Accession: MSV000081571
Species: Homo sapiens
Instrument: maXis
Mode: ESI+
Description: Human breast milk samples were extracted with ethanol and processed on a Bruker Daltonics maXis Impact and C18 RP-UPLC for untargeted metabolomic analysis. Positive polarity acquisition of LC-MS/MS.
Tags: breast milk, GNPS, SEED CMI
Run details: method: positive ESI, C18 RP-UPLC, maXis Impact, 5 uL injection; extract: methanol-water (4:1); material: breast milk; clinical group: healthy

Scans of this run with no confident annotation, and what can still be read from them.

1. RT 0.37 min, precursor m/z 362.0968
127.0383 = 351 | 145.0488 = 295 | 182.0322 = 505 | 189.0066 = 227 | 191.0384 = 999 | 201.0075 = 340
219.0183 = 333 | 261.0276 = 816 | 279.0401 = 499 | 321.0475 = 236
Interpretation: Losses from the precursor: C6H12O6 to 182.0322. No confident formula. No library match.

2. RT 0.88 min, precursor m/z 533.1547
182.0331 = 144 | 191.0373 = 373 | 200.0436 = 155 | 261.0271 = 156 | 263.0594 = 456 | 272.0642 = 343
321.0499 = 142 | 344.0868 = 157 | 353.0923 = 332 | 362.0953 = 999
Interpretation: Losses from the precursor: C6H12O6 to 353.0923. Tentative formulas, best first: C20H29N4O11S+ 0.15. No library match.

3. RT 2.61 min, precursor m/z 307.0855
96.0683 = 166 | 108.0421 = 353 C4H4N4+• | 120.0437 = 376 C7H6NO+ | 123.0777 = 479 | 124.0885 = 597 | 148.0516 = 194 C9H8O2+•
184.0033 = 412 | 204.0447 = 999 C6H10N3O3S+ | 241.1089 = 999 C13H13N4O+ | 307.0859 = 299 C13H15N4O3S+ (precursor)
Interpretation: Tentatively Cc1cc(C)nc(NS(=O)(=O)c2ccc(NC=O)cc2)n1 (C13H14N4O3S, [M+H]+). Class: Benzene and substituted derivatives. Estimated probability 0.70.
Chance of each structure for C13H14N4O3S [M+H]+: Cc1cc(C)nc(NS(=O)(=O)c2ccc(NC=O)cc2)n1: 0.70; something else: 0.30

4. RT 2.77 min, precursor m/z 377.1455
118.0938 = 39 | 172.0848 = 120 | 198.0621 = 51 | 200.0836 = 62 | 216.0830 = 84 | 243.0877 = 999 C12H11N4O2+
244.0893 = 67 | 258.9402 = 44 | 359.1379 = 72 | 377.1437 = 159 C17H21N4O6+ (precursor)
Interpretation: Tentatively Riboflavin, Cc1cc2nc3c(=O)[nH]c(=O)nc-3n(CC(O)C(O)C(O)CO)c2cc1C (C17H20N4O6, [M+H]+). Class: Pteridines and derivatives. A better scan would help confirm this. Estimated probability 0.54.
Chance of each structure for C17H20N4O6 [M+H]+: Riboflavin, Cc1cc2nc3c(=O)[nH]c(=O)nc-3n(CC(O)C(O)C(O)CO)c2cc1C: 0.54; Cc1ccc2c(nc3c(=O)[nH]c(=O)nc-3n2CC(O)C(O)C(O)CO)c1C: 0.08; something else: 0.38

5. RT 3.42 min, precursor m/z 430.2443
115.0379 = 226 | 115.0645 = 58 | 123.1174 = 230 C9H15+ | 159.0639 = 465 | 216.1222 = 999 C10H18NO4+ | 217.1253 = 90
242.1385 = 102 C12H20NO4+ | 331.2151 = 57 | 332.9049 = 69 | 430.2464 = 143 C21H36NO8+ (precursor)
Interpretation: Ion formula probably C21H36NO8+. A better scan would help confirm this. Estimated probability 0.77.

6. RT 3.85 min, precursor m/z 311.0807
92.0495 = 99 C6H6N+ | 108.0448 = 365 C6H6NO+ | 154.0618 = 131 C6H8N3O2+ | 156.0115 = 262 C6H6NO2S+ | 156.0765 = 999 C6H10N3O2+ | 157.0784 = 89
173.0570 = 140 | 218.0219 = 111 C6H8N3O4S+ | 245.1033 = 145 C12H13N4O2+ | 311.0809 = 174 C12H15N4O4S+ (precursor)
Interpretation: Likely Sulfadimethoxine, COc1cc(NS(=O)(=O)c2ccc(N)cc2)nc(OC)n1 (C12H14N4O4S, [M+H]+). Class: Benzene and substituted derivatives. Estimated probability 0.78.
Chance of each structure for C12H14N4O4S [M+H]+: Sulfadimethoxine, COc1cc(NS(=O)(=O)c2ccc(N)cc2)nc(OC)n1: 0.78; sulphamoprine, COc1cc(OC)nc(NS(=O)(=O)c2ccc(N)cc2)n1: 0.09; Sulfadoxine, COc1ncnc(NS(=O)(=O)c2ccc(N)cc2)c1OC: 0.05; something else: 0.08

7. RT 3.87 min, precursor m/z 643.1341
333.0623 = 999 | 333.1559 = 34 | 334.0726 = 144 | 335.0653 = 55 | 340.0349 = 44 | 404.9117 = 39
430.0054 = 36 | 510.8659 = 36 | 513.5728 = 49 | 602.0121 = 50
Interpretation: Ion formula probably C24H28N8NaO8S2+. A better scan would help confirm this. Estimated probability 0.77.

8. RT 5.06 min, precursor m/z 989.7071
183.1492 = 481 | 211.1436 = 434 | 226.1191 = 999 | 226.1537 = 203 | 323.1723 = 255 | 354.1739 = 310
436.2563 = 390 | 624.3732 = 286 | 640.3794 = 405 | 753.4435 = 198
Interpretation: No confident formula. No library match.

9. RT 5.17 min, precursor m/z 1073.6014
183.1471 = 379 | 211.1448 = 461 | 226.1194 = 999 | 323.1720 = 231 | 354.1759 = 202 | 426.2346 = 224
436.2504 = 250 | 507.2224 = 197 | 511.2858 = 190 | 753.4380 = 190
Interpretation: No confident formula. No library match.

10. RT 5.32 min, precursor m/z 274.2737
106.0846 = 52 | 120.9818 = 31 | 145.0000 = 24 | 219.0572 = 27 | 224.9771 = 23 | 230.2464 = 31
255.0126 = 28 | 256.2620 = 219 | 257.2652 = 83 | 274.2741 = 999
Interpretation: Ion formula probably C16H36NO2+.

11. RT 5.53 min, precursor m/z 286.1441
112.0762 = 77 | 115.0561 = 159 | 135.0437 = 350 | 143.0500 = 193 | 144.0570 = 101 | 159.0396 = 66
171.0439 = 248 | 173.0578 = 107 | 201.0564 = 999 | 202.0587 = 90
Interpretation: The ion is C17H20NO3+.

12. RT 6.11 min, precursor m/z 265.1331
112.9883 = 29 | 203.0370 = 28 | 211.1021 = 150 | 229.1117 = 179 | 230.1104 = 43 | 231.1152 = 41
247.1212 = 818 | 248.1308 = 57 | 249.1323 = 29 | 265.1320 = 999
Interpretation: Ion formula probably C17H17N2O+. A better scan would help confirm this.

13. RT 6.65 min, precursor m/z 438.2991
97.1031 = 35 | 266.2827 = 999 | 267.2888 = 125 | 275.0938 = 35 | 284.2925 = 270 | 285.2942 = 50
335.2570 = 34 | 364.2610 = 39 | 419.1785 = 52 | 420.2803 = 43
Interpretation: The ion is C21H45NO6P+. A better scan would help confirm this.

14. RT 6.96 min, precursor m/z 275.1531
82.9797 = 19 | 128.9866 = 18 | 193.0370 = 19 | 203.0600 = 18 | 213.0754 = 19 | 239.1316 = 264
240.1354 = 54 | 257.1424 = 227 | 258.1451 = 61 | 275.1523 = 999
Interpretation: Losses from the precursor: H2O to 257.1424, 2 H2O to 239.1316. No confident formula. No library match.

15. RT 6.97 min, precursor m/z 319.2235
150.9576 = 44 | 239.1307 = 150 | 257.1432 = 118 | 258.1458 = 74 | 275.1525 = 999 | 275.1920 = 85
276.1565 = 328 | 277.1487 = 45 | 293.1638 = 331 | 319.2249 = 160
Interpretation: Ion formula probably C18H32NaO3+. This ion alone may not settle the call. Some main peaks are unassigned, so the spectrum may be mixed.
